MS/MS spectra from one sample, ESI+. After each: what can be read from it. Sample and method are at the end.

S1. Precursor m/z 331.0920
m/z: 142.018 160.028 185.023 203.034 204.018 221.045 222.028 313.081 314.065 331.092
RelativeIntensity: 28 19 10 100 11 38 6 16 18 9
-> Reads as calcium adduct ion (CaC10H19N4O6+). Observed at 0.3 min.

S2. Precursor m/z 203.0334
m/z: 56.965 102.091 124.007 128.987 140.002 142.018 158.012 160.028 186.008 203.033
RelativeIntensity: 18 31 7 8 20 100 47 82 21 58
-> Reads as calcium adduct ion (CaC5H11N2O4+). Observed at 0.3 min.

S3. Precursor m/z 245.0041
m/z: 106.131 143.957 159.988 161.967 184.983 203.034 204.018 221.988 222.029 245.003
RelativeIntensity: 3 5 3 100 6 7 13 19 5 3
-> Candidate ion formulas, none certain: C7H5N2O8+ (score 0.60, explains 46%); C8H9N2O3S2+ (score 0.11, explains 54%). If right, neutral C7H4N2O8, [M+H]+. Observed at 0.4 min.

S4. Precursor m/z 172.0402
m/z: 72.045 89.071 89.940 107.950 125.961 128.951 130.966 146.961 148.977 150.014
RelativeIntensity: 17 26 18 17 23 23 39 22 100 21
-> Tentative composition C5H11NNaO2S+. Another ion of the same compound would help confirm this. Some main peaks are unassigned, so the spectrum may be mixed. Observed at 0.4 min.

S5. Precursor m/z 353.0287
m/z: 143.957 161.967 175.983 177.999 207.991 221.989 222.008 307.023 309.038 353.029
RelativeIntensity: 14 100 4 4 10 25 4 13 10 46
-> Mass differences fit CH2O2 to 307.023. Candidate ion formulas, none certain: C10H13N2O10S+ (score 0.52, explains 87%). If right, neutral C10H12N2O10S, [M+H]+. Under C10H13N2O10S+: assigned ions: 309.038 C9H13N2O8S+, 307.023 C9H11N2O8S+, 221.989 C5H4NO9+, 207.991 C5H6NO6S+, 177.999 C4H4NO7+, 161.967 C3NO7+. Observed at 0.4 min.

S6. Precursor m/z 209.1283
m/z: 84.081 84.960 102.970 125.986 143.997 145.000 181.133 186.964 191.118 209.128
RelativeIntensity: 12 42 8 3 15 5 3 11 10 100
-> Tentative composition C11H17N2O2+. Another ion of the same compound would help confirm this. Observed at 0.6 min.

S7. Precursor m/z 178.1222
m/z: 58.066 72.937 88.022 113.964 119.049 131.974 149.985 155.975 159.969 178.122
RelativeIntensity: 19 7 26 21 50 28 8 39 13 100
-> Composition C11H16NO+; not identified further. Observed at 1.5 min.

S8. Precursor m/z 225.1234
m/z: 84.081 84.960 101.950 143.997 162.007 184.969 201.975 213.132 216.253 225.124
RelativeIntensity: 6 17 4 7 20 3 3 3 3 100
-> Tentative composition C11H17N2O3+. A better scan would help confirm this. Observed at 3.0 min.

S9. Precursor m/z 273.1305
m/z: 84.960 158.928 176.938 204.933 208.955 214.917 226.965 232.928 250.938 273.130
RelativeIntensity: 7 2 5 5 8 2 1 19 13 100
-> Composition C11H22NaO6+; not identified further. Another ion of the same compound would help confirm this. Observed at 3.6 min.

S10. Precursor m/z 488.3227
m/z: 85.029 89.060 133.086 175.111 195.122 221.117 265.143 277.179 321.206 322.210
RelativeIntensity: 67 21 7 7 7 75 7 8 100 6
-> Unknown. Observed at 6.6 min.

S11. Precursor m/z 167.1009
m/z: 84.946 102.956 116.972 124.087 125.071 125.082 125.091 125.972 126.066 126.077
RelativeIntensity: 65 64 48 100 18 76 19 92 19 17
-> Tentative composition C8H12N3O+. The selected precursor is its M+1 isotope peak. Observed at 9.6 min.

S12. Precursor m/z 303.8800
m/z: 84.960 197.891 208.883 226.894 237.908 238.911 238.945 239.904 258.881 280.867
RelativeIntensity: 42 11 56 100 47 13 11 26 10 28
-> Likely inorganic or metal-containing ion. Observed at 12.0 min.

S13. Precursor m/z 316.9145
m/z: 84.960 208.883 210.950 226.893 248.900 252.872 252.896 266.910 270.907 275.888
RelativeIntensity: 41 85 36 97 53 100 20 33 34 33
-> Likely inorganic or metal-containing ion. Observed at 12.1 min.

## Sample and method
Source given for the study: food fermentation metagenome
Instrument: Q Exactive
Study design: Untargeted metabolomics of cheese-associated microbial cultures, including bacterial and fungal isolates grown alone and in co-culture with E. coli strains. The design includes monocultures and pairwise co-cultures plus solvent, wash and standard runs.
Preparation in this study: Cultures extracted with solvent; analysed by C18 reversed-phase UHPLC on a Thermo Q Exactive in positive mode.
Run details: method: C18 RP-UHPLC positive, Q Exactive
Title: cheese cultures - Jan 2018
Keywords: cheese, bacteria, fungi, untargeted
